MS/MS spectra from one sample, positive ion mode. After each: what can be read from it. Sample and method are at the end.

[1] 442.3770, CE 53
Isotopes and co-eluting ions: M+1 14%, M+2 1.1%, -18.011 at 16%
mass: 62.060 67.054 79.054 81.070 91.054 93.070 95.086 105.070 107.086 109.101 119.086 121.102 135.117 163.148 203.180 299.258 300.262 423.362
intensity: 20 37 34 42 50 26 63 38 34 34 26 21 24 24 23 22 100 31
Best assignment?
Fragments with one fitting formula: 163.148 C12H19+, 135.117 C10H15+, 121.102 C9H13+, 119.086 C9H11+, 109.101 C8H13+, 107.086 C8H11+, 105.070 C8H9+, 95.086 C7H11+, 93.070 C7H9+, 91.054 C7H7+, 81.070 C6H9+, 79.054 C6H7+, 67.054 C5H7+, 62.060 C2H8NO+. Retention time: 7.4 min.

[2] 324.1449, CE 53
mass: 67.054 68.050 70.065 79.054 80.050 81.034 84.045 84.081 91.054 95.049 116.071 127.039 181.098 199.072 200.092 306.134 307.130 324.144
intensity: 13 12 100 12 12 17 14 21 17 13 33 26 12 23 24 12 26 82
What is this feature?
Ranked ion formulas (unconfirmed): C16H22NO6+ (84% of fragment height). Top candidate: [M+H]+ of C16H21NO6. Under C16H22NO6+: assigned ions: 306.134 C16H20NO5+, 200.092 C9H14NO4+, 127.039 C6H7O3+, 116.071 C5H10NO2+, 95.049 C6H7O+, 91.054 C7H7+, 84.081 C5H10N+, 84.045 C4H6NO+, 81.034 C5H5O+, 80.050 C5H6N+, 79.054 C6H7+, 70.065 C4H8N+, 68.050 C4H6N+, 67.054 C5H7+. The spectrum may be mixed. Retention time: 7.8 min.

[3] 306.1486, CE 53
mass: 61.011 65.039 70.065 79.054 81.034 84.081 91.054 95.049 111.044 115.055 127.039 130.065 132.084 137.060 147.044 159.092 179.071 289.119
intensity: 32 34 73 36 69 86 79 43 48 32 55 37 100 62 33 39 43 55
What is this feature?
Ranked ion formulas (unconfirmed): C12H24N3O4S+ (95% of fragment height). Top candidate: [M+H]+ of C12H23N3O4S. Under C12H24N3O4S+: fragment formulas: 179.071 C10H11O3+, 159.092 C10H11N2+, 147.044 C9H7O2+, 137.060 C8H9O2+, 132.084 C6H14NS+, 130.065 C9H8N+, 127.039 C6H7O3+, 115.055 C9H7+, 111.044 C6H7O2+, 95.049 C6H7O+, 91.054 C7H7+, 84.081 C5H10N+, 81.034 C5H5O+, 79.054 C6H7+, 70.065 C4H8N+, 65.039 C5H5+, 61.011 C2H5S+. The spectrum may be mixed. Retention time: 7.8 min.

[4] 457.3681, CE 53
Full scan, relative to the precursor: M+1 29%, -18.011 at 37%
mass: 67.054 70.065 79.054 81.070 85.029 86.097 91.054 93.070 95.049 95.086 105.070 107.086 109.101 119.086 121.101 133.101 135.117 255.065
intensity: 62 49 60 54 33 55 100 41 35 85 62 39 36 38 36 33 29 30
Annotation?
Fragments with one fitting formula: 135.117 C10H15+, 133.101 C10H13+, 121.101 C9H13+, 119.086 C9H11+, 109.101 C8H13+, 107.086 C8H11+, 105.070 C8H9+, 95.086 C7H11+, 95.049 C6H7O+, 93.070 C7H9+, 91.054 C7H7+, 86.097 C5H12N+, 85.029 C4H5O2+, 81.070 C6H9+, 79.054 C6H7+, 70.065 C4H8N+, 67.054 C5H7+. Retention time: 7.5 min.

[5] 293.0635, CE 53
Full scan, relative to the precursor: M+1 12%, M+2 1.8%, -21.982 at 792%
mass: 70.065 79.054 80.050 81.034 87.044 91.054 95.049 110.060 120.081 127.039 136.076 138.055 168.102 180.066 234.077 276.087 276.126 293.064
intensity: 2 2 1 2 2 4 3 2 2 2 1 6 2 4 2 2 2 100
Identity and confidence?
Fragments with one fitting formula: 138.055 C7H8NO2+, 127.039 C6H7O3+, 110.060 C6H8NO+, 95.049 C6H7O+, 91.054 C7H7+, 87.044 C4H7O2+, 81.034 C5H5O+, 80.050 C5H6N+, 79.054 C6H7+, 70.065 C4H8N+. Retention time: 7.4 min.

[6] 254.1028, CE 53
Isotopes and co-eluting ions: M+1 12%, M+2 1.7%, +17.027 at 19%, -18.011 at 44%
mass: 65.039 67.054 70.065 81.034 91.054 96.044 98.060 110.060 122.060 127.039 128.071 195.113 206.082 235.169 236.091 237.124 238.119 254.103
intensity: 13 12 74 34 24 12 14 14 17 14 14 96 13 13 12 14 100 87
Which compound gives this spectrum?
Ion formula probably C12H16NO5+. Retention time: 7.7 min.
Peak assignments: 254.103 precursor | 236.091 C12H14NO4+ loss of H2O | 206.082 C11H12NO3+ loss of CH4O2 | 128.071 C6H10NO2+ | 127.039 C6H7O3+ | 122.060 C7H8NO+ | 110.060 C6H8NO+ | 98.060 C5H8NO+ | 96.044 C5H6NO+ | 91.054 C7H7+ | 81.034 C5H5O+ | 70.065 C4H8N+ | 67.054 C5H7+ | 65.039 C5H5+

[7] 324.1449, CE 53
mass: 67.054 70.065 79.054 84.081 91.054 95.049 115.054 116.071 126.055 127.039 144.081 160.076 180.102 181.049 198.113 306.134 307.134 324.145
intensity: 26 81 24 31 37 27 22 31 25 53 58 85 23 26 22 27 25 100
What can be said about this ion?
Ion formula probably C16H22NO6+. This ion alone may not settle the call. The spectrum may be mixed. Retention time: 7.5 min.
Peak assignments: 324.145 precursor | 306.134 C16H20NO5+ loss of H2O | 198.113 C10H16NO3+ | 181.049 C9H9O4+ | 180.102 C10H14NO2+ | 160.076 C10H10NO+ | 144.081 C10H10N+ | 127.039 C6H7O3+ | 126.055 C6H8NO2+ | 116.071 C5H10NO2+ | 115.054 C9H7+ | 95.049 C6H7O+ | 91.054 C7H7+ | 84.081 C5H10N+ | 79.054 C6H7+ | 70.065 C4H8N+ | 67.054 C5H7+

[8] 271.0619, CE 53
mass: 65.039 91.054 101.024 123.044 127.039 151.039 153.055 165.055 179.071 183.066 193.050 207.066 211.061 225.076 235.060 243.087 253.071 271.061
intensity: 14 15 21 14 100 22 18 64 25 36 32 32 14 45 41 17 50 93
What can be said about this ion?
Fragments with one fitting formula: 153.055 C8H9O3+, 127.039 C6H7O3+, 123.044 C7H7O2+, 101.024 C4H5O3+, 91.054 C7H7+, 65.039 C5H5+. The spectrum may be mixed. Retention time: 7.4 min.

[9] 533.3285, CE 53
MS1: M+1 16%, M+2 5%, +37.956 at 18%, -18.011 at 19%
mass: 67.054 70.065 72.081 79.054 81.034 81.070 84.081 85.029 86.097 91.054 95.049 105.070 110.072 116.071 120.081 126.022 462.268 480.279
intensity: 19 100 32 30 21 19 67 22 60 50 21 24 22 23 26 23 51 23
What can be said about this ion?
Fragments with one fitting formula: 120.081 C8H10N+, 116.071 C5H10NO2+, 110.072 C5H8N3+, 105.070 C8H9+, 95.049 C6H7O+, 91.054 C7H7+, 86.097 C5H12N+, 85.029 C4H5O2+, 84.081 C5H10N+, 81.070 C6H9+, 81.034 C5H5O+, 79.054 C6H7+, 72.081 C4H10N+, 70.065 C4H8N+, 67.054 C5H7+. Retention time: 7.7 min.

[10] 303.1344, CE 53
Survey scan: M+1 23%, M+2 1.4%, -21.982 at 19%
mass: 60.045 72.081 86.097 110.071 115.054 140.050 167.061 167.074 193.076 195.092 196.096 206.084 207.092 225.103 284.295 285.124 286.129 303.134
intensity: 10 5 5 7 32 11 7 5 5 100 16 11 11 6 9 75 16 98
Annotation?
[M+H]+ of C16H18N2O4; best candidate, uncertain: Aspergillspin B, OCC(O)C(O)CC(O)c1nccc2c1[nH]c1ccccc12. Retention time: 7.6 min.
Chance of each structure for C16H18N2O4 [M+H]+: Aspergillspin B, OCC(O)C(O)CC(O)c1nccc2c1[nH]c1ccccc12, p=0.57 | not listed, p=0.43
Peak assignments: 303.134 precursor | 285.124 C16H17N2O3+ loss of H2O | 225.103 C14H13N2O+ loss of C2H6O3 | 207.092 C14H11N2+ loss of C2H8O4 | 206.084 C14H10N2+• | 195.092 C13H11N2+ | 193.076 C13H9N2+ | 167.061 C11H7N2+ | 140.050 C10H6N+ | 115.054 C9H7+ | 86.097 C5H12N+ | 72.081 C4H10N+ | 60.045 C2H6NO+

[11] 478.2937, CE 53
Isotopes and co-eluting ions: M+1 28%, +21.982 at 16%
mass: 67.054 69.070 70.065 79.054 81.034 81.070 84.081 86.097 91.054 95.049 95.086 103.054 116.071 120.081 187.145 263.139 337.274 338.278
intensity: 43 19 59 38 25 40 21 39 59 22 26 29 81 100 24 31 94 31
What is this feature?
A weak lead: LPE 18:2, C23H44NO7P, [M+H]+. The call may need more than this one scan. Retention time: 7.4 min.
Peak assignments: 337.274 C21H37O3+ | 120.081 C8H10N+ | 116.071 C5H10NO2+ | 103.054 C8H7+ | 95.086 C7H11+ | 95.049 C6H7O+ | 91.054 C7H7+ | 86.097 C5H12N+ | 84.081 C5H10N+ | 81.070 C6H9+ | 81.034 C5H5O+ | 79.054 C6H7+ | 70.065 C4H8N+ | 69.070 C5H9+ | 67.054 C5H7+

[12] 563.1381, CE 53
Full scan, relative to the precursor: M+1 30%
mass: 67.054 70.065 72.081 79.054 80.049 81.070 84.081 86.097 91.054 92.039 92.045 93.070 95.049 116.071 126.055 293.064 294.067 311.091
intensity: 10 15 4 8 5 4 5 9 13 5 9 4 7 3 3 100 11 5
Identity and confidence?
Fragments with one fitting formula: 95.049 C6H7O+, 91.054 C7H7+, 86.097 C5H12N+, 84.081 C5H10N+, 79.054 C6H7+, 70.065 C4H8N+, 67.054 C5H7+. Retention time: 7.4 min.

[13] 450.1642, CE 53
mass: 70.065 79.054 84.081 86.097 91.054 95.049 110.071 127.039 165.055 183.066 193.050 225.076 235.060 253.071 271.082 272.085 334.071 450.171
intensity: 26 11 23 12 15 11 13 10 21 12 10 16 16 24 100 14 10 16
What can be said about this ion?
Fragments with one fitting formula: 127.039 C6H7O3+, 110.071 C5H8N3+, 95.049 C6H7O+, 91.054 C7H7+, 86.097 C5H12N+, 84.081 C5H10N+, 79.054 C6H7+, 70.065 C4H8N+. Ranked ion formulas (unconfirmed): C22H25N3NaO6+ (100% of fragment height). The spectrum may be mixed. Retention time: 7.7 min.

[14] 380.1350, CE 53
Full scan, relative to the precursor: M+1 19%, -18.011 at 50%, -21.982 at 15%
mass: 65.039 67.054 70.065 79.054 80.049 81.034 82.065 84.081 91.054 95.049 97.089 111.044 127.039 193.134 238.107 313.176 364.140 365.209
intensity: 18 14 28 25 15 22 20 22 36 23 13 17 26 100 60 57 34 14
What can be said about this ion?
Fragments with one fitting formula: 127.039 C6H7O3+, 111.044 C6H7O2+, 95.049 C6H7O+, 91.054 C7H7+, 84.081 C5H10N+, 82.065 C5H8N+, 81.034 C5H5O+, 80.049 C5H6N+, 79.054 C6H7+, 70.065 C4H8N+, 67.054 C5H7+, 65.039 C5H5+. Retention time: 7.5 min.

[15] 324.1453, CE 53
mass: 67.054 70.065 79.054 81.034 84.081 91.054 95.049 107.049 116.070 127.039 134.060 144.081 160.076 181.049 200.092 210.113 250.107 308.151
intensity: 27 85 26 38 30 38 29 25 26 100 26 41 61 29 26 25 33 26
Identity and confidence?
Mass differences fit C6H12O6 to 144.081. Ranked ion formulas (unconfirmed): C16H22NO6+ (87% of fragment height). Under C16H22NO6+: fragments: 250.107 C13H16NO4+, 210.113 C11H16NO3+, 200.092 C9H14NO4+, 160.076 C10H10NO+, 127.039 C6H7O3+, 107.049 C7H7O+, 95.049 C6H7O+, 91.054 C7H7+, 81.034 C5H5O+, 79.054 C6H7+, 67.054 C5H7+. The spectrum may be mixed. Retention time: 7.3 min.

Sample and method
Species named by the depositors: Mus musculus
Mass spectrometer: Thermo Q Exactive Orbitrap
Sample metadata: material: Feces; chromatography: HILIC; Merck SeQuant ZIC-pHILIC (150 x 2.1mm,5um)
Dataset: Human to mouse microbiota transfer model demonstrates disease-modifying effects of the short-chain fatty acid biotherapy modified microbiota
